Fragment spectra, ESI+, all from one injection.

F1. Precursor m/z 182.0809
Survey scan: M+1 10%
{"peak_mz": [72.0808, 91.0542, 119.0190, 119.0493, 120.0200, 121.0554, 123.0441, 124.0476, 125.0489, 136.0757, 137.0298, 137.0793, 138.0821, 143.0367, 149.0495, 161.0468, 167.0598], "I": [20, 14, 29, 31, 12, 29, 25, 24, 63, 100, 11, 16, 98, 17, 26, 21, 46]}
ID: Likely Tyrosine, NC(Cc1ccc(O)cc1)C(=O)O (C9H11NO3, [M+H]+). Some main peaks are unassigned, so the spectrum may be mixed. RT 506 s. Energy setting: 40.

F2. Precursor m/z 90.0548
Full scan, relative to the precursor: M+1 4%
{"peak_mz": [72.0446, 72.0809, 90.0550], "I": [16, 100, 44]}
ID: The ion is C3H8NO2+. RT 510 s. Energy setting: 40.

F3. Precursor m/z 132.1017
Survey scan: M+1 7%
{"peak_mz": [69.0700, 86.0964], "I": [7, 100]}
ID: Ion C6H14NO2+, likely [M+H]+ of C6H13NO2; structure open. Class: Carboxylic acids and derivatives. RT 508 s. Energy setting: 40.
Possible structures for C6H13NO2 [M+H]+ (probability): Leucine, CC(C)CC(N)C(=O)O (0.16) | Isoleucine, CCC(C)C(N)C(=O)O (0.10) | Norleucine, CCCCC(N)C(=O)O (0.04) | something else (0.70)
Fragment ions: m/z 86.0964 C5H12N+ (loss of CH2O2) | m/z 69.0700 C5H9+ (loss of CH5NO2)

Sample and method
Organism: Mus musculus
MS platform: Thermo Q Exactive Plus Orbitrap
This injection: treatment: untreated; material: bone marrow-derived macrophages; genotype: ApoE knockout; chromatography: HILIC; XBridge Amide (100 x 4.6mm, 3.5um)
Title: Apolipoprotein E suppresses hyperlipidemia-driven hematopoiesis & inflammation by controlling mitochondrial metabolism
